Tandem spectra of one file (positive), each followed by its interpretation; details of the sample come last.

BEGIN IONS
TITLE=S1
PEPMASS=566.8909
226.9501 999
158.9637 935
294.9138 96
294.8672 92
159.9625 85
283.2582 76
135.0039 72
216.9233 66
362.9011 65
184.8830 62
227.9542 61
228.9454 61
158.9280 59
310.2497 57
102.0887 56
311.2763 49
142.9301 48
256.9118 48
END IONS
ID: Reads as salt cluster ion (C8O8F12Na5+). Observed at 542 s.

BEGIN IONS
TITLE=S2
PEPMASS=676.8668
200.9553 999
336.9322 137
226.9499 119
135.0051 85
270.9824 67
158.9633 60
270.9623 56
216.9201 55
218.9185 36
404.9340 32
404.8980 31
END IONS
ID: Likely inorganic or metal-containing ion. Observed at 549 s.

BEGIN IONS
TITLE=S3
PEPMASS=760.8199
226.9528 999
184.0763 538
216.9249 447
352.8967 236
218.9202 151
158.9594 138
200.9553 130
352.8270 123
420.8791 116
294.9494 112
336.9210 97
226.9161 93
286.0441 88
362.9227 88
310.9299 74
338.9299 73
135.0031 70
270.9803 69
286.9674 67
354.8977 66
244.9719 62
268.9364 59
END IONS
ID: Reads as salt cluster ion (C10H10O20ClNa12+). Observed at 550 s.

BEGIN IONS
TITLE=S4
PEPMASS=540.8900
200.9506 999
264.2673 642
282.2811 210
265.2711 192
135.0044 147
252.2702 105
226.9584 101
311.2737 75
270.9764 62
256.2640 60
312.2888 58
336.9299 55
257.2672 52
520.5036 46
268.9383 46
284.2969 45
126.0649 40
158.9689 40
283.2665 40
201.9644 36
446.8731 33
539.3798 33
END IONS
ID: Likely inorganic or metal-containing ion. A better scan would help confirm this. Observed at 561 s.

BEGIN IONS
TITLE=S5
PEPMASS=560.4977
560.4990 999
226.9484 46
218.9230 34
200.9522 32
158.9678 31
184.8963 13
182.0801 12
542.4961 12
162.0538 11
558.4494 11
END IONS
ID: Likely inorganic or metal-containing ion. A better scan would help confirm this. Observed at 562 s.

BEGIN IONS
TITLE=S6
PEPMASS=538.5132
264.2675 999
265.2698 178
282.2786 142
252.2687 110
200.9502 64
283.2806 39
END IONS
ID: Probably Cer 34:1;O2, C34H67NO3, as [M+H]+. A better scan would help confirm this. Observed at 564 s.
Peak assignments: 252.2687 C17H34N+; 264.2675 C18H34N+; 282.2786 C18H36NO+

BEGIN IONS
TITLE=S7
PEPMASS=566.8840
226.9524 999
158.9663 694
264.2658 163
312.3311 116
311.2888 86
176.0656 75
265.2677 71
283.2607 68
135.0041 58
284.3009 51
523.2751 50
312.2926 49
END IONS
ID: Likely inorganic or metal-containing ion. A better scan would help confirm this. Observed at 570 s.

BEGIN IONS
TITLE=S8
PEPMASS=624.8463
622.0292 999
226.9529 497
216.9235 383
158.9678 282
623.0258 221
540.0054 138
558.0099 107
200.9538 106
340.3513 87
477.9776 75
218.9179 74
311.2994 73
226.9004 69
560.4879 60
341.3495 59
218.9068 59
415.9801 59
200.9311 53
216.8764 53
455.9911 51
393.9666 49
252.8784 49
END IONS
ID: Likely inorganic or metal-containing ion. A better scan would help confirm this. Observed at 574 s.

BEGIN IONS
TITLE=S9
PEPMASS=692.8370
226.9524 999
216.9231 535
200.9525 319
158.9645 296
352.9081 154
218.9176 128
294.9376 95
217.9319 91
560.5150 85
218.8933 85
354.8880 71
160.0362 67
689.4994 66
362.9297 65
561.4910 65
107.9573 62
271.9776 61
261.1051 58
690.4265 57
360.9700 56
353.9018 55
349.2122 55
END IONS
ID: Likely inorganic or metal-containing ion. Observed at 574 s.

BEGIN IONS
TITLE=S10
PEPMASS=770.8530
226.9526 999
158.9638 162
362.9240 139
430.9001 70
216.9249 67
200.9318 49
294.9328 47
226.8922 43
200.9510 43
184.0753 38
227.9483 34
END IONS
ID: Reads as salt cluster ion (C11H7O18F6Na10+). Observed at 578 s.

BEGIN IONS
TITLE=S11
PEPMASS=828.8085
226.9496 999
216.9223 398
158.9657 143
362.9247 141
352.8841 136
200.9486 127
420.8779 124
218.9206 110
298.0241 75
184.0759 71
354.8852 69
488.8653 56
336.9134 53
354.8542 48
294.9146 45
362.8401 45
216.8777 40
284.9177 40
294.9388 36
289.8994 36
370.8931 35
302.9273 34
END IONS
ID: Reads as salt cluster ion (C11H11O22ClNa13+). A better scan would help confirm this. Observed at 579 s.

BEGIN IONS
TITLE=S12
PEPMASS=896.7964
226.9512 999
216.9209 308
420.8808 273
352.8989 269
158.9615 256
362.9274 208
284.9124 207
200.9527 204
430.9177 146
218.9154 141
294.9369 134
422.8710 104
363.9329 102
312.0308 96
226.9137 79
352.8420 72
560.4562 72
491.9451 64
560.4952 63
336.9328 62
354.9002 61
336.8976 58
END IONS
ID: Reads as salt cluster ion (C12H12O24ClNa14+). Observed at 581 s.

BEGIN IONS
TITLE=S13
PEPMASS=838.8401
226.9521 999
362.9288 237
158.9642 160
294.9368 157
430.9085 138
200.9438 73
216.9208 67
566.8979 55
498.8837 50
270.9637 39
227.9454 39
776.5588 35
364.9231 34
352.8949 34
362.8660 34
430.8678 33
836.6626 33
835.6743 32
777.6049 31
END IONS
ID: Reads as salt cluster ion (C12H8O20F6Na11+). Observed at 585 s.

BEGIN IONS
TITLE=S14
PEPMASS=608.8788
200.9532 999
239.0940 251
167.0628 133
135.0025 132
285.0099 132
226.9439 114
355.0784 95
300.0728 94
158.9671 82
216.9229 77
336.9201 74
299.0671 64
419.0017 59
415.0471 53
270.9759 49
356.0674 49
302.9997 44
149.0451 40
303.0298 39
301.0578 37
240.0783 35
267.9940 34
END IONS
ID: Likely inorganic or metal-containing ion. A better scan would help confirm this. Observed at 587 s.

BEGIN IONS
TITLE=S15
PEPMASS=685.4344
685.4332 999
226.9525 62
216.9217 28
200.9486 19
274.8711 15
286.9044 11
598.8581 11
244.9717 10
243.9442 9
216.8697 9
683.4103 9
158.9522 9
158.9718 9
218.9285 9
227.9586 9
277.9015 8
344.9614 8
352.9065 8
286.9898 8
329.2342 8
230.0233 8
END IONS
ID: Ion formula C42H63NaO4P+; adduct and structure open. Another ion of the same compound would help confirm this. Observed at 589 s.

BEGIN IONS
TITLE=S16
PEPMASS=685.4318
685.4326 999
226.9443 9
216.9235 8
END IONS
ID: Ion formula C42H63NaO4P+; adduct and structure open. Another ion of the same compound would help confirm this. Observed at 590 s.

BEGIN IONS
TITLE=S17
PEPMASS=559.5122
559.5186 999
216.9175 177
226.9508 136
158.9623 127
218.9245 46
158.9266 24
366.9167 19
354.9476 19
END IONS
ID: Likely inorganic or metal-containing ion. Observed at 590 s.

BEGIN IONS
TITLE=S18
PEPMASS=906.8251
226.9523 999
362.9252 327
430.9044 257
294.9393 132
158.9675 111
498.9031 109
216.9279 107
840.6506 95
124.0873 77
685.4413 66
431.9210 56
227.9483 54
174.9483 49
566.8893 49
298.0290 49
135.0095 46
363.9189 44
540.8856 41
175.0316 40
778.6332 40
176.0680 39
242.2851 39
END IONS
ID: Reads as salt cluster ion (C13H9O22F6Na12+). A better scan would help confirm this. Observed at 591 s.

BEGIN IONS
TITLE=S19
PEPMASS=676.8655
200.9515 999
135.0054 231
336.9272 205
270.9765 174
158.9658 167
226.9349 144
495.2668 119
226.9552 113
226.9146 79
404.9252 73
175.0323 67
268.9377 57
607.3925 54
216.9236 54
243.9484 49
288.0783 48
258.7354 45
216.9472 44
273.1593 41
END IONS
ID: Likely inorganic or metal-containing ion. Observed at 593 s.

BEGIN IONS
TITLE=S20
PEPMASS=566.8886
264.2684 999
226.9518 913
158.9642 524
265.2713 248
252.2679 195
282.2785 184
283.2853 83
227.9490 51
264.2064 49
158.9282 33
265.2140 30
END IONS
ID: Likely inorganic or metal-containing ion. A better scan would help confirm this. Observed at 595 s.

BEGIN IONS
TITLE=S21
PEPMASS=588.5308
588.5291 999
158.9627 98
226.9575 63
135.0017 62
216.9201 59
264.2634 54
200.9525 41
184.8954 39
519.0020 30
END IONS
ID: Ion formula C36H71NNaO3+; adduct and structure open. Another ion of the same compound would help confirm this. Observed at 595 s.

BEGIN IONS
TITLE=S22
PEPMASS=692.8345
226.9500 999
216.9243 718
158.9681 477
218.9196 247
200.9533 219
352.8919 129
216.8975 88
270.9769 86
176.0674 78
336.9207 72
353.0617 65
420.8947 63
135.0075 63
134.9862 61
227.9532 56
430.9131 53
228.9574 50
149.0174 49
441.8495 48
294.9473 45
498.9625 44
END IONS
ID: Likely inorganic or metal-containing ion. Observed at 603 s.

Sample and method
Source given for the study: animalia
Acquired on: maXis
Preparation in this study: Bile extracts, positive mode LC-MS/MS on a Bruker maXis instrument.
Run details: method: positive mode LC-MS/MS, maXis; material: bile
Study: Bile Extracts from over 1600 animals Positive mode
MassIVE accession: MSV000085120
